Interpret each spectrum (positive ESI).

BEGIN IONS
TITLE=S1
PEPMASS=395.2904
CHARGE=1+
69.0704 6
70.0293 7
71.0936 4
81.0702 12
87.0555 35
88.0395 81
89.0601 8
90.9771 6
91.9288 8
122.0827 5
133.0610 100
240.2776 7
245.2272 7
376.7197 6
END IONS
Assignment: Tentatively the lipid FA 18:2 amide of asparagine (C22H38N2O4, [M+H]+). (p = 0.67). RT 389 s.
Peak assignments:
- 245.2272: C18H29+
- 133.0610: C4H9N2O3+
- 88.0395: C3H6NO2+
- 87.0555: C3H7N2O+
- 81.0702: C6H9+
- 70.0293: C3H4NO+
- 69.0704: C5H9+

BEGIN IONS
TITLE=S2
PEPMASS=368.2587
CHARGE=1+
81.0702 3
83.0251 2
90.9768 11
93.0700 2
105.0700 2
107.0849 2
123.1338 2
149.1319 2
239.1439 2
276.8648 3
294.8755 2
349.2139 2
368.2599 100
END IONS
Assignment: Tentative composition C24H34NO2+. RT 391 s.

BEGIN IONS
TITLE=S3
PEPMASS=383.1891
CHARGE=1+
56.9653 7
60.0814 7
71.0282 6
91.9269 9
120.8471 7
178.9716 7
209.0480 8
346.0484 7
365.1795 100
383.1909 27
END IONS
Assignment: Neutral losses: H2O to 365.1795. Low-mass fragments fit 60.0814 C3H10N+. Tentative formulas, best first: C22H28N2O2P+ (49% of fragment height); C23H28ClN2O+ (49% of fragment height). RT 392 s.

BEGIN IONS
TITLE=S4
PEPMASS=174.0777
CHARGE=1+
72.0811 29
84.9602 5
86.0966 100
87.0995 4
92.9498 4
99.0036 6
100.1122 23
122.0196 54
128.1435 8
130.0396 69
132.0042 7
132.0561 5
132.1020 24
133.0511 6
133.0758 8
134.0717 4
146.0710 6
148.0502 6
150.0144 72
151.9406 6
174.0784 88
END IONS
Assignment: Low-mass fragments fit 146.0710 C8H8N3+, 133.0758 C8H9N2+, 130.0396 C7H4N3+, 86.0966 C5H12N+, 72.0811 C4H10N+. Possible markers: 86.0966 (leucine or isoleucine immonium). RT 398 s.

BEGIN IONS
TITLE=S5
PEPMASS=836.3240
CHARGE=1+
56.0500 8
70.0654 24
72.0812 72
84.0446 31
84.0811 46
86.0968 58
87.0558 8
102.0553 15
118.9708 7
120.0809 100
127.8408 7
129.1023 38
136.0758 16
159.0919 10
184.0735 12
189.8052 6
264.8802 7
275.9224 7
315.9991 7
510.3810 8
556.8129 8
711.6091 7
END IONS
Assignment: Low-mass fragments fit 159.0919 C10H11N2+, 136.0758 C8H10NO+, 129.1023 C6H13N2O+, 120.0809 C8H10N+, 102.0553 C4H8NO2+, 87.0558 C3H7N2O+, 86.0968 C5H12N+, 84.0811 C5H10N+, 84.0446 C4H6NO+, 72.0812 C4H10N+, 70.0654 C4H8N+, 56.0500 C3H6N+. Possible markers: 136.0758 (tyrosine immonium), 120.0809 (phenylalanine immonium), 84.0811 (lysine or pipecolate immonium). RT 402 s.

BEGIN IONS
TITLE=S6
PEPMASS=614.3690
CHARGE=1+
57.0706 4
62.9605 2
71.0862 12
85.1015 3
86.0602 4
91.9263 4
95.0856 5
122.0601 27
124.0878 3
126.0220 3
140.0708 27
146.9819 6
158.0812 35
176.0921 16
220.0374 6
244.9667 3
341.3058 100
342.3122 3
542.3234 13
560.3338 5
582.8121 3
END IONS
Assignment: Tentative formulas, best first: C35H52NO8+ (85% of fragment height). Assuming C35H52NO8+: fragment formulas: 341.3058 C21H41O3+, 176.0921 C7H14NO4+, 158.0812 C7H12NO3+, 140.0708 C7H10NO2+, 122.0601 C7H8NO+, 95.0856 C7H11+, 71.0862 C5H11+, 57.0706 C4H9+. RT 404 s.

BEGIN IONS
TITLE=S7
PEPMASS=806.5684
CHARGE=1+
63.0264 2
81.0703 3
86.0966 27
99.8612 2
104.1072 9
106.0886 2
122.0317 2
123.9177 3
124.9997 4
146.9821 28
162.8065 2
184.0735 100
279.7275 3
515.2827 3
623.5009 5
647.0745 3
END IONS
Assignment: Tentative composition C44H82NNaO8P+. Likely class: Glycerophospholipids. (p = 0.60). RT 411 s.
Peak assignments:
- 146.9821: C2H5NaO4P+
- 104.1072: C5H14NO+
- 86.0966: C5H12N+

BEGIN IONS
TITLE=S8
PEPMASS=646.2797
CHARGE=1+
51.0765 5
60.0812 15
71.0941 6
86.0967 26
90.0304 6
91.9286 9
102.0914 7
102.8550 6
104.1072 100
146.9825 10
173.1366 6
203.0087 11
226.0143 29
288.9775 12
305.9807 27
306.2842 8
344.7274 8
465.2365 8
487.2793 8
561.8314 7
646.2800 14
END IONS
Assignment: Low-mass fragments fit 104.1072 C5H14NO+, 102.0914 C5H12NO+, 86.0967 C5H12N+, 60.0812 C3H10N+. Possible markers: 104.1072 (choline), 86.0967 (leucine or isoleucine immonium). RT 414 s.

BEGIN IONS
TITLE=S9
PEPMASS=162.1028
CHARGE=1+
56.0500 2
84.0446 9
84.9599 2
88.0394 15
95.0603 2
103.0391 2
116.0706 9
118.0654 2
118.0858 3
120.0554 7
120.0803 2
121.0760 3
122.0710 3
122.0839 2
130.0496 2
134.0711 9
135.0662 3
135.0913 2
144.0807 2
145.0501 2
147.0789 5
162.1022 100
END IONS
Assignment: Composition C9H12N3+; not identified further. A better scan would help confirm this. RT 421 s.

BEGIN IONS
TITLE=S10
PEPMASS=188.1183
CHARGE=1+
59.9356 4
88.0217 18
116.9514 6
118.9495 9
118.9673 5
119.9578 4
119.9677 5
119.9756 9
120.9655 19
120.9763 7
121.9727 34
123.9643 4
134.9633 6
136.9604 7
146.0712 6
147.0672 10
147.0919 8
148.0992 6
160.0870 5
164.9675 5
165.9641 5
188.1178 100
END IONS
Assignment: Neutral losses: C2H4 to 160.0870, C3H6 to 146.0712. Low-mass fragments fit 160.0870 C9H10N3+, 147.0919 C9H11N2+, 146.0712 C8H8N3+. RT 422 s.

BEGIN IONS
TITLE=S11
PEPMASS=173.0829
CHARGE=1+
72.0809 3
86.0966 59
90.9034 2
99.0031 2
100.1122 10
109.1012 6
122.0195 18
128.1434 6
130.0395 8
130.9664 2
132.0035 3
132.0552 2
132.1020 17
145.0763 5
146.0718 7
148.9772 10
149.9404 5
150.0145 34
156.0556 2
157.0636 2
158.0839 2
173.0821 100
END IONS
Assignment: Neutral losses: HCN to 146.0718. Low-mass fragments fit 145.0763 C9H9N2+, 130.0395 C7H4N3+, 109.1012 C8H13+, 86.0966 C5H12N+. Possible markers: 86.0966 (leucine or isoleucine immonium). RT 426 s.

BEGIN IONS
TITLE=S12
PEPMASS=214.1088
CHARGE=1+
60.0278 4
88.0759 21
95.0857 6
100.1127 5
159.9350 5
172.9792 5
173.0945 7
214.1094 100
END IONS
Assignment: Low-mass fragments fit 100.1127 C6H14N+, 95.0857 C7H11+, 88.0759 C4H10NO+. RT 438 s.

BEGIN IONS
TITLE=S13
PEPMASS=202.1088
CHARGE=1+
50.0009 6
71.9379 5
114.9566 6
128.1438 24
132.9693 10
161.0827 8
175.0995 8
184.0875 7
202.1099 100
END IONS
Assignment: Tentative composition C10H12N5+. This ion alone may not settle the call. RT 439 s.

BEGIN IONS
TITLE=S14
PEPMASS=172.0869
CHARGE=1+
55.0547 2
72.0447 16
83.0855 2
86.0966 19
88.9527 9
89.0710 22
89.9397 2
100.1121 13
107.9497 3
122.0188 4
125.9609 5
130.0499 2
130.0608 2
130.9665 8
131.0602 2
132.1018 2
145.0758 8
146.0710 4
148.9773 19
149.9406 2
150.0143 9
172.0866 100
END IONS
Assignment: Neutral losses: HCN to 145.0758. Low-mass fragments fit 146.0710 C8H8N3+, 145.0758 C9H9N2+, 131.0602 C8H7N2+, 86.0966 C5H12N+, 83.0855 C6H11+, 55.0547 C4H7+. Possible markers: 86.0966 (leucine or isoleucine immonium). RT 442 s.

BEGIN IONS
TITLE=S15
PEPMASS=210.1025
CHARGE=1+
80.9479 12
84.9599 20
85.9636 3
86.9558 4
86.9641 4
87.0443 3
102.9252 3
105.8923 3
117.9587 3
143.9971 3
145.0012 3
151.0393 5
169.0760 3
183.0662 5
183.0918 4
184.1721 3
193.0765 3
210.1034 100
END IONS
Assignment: Tentative composition C13H12N3+. This spectrum alone may not be enough to confirm it. RT 448 s.
